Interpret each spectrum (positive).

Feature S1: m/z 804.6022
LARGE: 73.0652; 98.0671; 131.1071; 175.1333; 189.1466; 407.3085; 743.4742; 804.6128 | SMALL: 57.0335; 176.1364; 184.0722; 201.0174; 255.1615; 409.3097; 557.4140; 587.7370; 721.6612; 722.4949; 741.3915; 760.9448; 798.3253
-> Low-mass fragments fit 131.1071 C7H15O2+, 73.0652 C4H9O+, 57.0335 C3H5O+. tR 10.3 min.

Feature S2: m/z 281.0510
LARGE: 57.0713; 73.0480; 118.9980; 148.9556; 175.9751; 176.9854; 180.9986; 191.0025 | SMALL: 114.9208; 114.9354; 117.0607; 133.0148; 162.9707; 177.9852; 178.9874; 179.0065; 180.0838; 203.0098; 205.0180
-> Likely siloxane background ion. This scan alone may not settle the call. tR 10.4 min.

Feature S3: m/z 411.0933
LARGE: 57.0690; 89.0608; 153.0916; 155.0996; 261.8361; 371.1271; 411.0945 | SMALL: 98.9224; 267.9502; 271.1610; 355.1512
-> Low-mass fragments fit 153.0916 C9H13O2+, 57.0690 C4H9+. tR 10.5 min.

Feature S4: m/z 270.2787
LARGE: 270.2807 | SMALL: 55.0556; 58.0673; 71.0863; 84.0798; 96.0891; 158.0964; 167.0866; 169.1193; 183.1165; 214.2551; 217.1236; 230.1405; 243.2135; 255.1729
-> The ion is C17H36NO+. This scan alone may not settle the call. tR 10.3 min.

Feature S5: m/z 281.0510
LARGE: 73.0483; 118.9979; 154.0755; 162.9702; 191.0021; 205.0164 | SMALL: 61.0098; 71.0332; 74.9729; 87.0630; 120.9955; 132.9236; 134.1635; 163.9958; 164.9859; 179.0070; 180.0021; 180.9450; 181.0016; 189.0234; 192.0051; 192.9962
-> Likely siloxane background ion. This scan alone may not settle the call. tR 10.4 min.

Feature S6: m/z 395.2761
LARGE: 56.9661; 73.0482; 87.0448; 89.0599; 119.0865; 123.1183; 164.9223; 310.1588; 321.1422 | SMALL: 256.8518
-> Low-mass fragments fit 89.0599 C4H9O2+, 87.0448 C4H7O2+. tR 10.3 min.

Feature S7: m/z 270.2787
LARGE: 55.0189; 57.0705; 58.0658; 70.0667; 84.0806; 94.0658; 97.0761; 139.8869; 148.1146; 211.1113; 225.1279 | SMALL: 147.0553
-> Ion formula probably C17H36NO+. Much of the strong signal is not assigned to this ion. tR 10.3 min.

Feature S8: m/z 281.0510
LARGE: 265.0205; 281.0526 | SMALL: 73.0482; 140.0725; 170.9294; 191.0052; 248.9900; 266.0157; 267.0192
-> Likely siloxane background ion. This scan alone may not settle the call. tR 10.4 min.

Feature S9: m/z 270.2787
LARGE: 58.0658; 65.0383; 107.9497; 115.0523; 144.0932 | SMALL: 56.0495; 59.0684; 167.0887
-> Ion C17H36NO+, likely [M+H]+ of C17H35NO; structure open. This scan alone may not settle the call. tR 10.2 min.
Chance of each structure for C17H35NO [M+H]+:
  4-tridecylmorpholine, CCCCCCCCCCCCCN1CCOCC1, p=31%
  not listed, p=69%
Peak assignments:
  56.0495 C3H6N+
  58.0658 C3H8N+
  65.0383 C5H5+

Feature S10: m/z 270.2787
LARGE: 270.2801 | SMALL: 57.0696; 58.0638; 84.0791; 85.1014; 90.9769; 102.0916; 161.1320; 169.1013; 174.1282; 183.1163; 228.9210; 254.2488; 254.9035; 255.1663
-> Ion C17H36NO+, likely [M+H]+ of C17H35NO; structure open. tR 10.2 min.

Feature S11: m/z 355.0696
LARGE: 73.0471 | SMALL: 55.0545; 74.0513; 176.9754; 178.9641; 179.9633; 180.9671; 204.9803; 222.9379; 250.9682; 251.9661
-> Likely siloxane background ion. tR 10.4 min.

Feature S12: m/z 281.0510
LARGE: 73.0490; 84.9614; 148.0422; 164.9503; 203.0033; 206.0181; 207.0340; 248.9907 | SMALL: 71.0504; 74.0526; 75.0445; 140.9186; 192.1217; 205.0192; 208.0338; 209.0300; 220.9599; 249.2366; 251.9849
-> Likely siloxane background ion. This scan alone may not settle the call. tR 10.4 min.

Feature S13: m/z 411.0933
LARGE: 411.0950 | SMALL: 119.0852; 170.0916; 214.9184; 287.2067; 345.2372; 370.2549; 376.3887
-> Low-mass fragments fit 170.0916 C7H12N3O2+, 119.0852 C9H11+. tR 10.4 min.

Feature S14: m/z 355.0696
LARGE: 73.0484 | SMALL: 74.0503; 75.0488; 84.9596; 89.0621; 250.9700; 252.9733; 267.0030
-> Likely siloxane background ion. tR 10.4 min.

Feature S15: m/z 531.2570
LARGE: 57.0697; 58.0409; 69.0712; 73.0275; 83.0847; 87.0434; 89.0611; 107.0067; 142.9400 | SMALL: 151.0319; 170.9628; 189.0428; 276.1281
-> Low-mass fragments fit 87.0434 C4H7O2+, 83.0847 C6H11+, 73.0275 C3H5O2+, 57.0697 C4H9+. tR 10.5 min.

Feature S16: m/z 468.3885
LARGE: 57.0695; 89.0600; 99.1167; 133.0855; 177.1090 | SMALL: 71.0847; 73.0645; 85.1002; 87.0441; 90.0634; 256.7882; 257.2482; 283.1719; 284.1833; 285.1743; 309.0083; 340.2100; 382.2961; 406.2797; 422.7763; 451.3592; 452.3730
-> [M+NH4]+ of C24H50O7; a weak lead is Hexaethylene glycol monododecyl ether, CCCCCCCCCCCCOCCOCCOCCOCCOCCOCCO or something close to it. tR 10.5 min.
Chance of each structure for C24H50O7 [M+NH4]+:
  Hexaethylene glycol monododecyl ether, CCCCCCCCCCCCOCCOCCOCCOCCOCCOCCO, p=54%
  not listed, p=46%
Peak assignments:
  57.0695 C4H9+
  71.0847 C5H11+
  73.0645 C4H9O+
  85.1002 C6H13+
  87.0441 C4H7O2+
  99.1167 C7H15+
  257.2482 C16H33O2+

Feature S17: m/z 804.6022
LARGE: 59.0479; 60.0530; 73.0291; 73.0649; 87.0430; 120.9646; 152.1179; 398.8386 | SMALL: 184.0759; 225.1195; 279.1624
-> Low-mass fragments fit 87.0430 C4H7O2+, 73.0291 C3H5O2+. tR 10.3 min.

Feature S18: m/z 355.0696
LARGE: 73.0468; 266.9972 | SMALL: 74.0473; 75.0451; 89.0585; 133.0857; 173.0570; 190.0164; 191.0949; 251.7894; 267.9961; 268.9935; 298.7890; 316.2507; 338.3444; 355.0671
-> Likely siloxane background ion. tR 10.4 min.

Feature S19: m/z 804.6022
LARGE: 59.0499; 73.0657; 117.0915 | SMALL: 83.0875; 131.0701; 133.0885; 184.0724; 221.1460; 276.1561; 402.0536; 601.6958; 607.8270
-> Low-mass fragments fit 117.0915 C6H13O2+, 73.0657 C4H9O+, 59.0499 C3H7O+. tR 10.3 min.

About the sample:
Mass spectrometer: 6545 Q-TOF LC/MS
Run type: blank
Study: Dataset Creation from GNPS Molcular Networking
Keywords: fungi, peptaibols, peptaibiotics, tolypocladamide
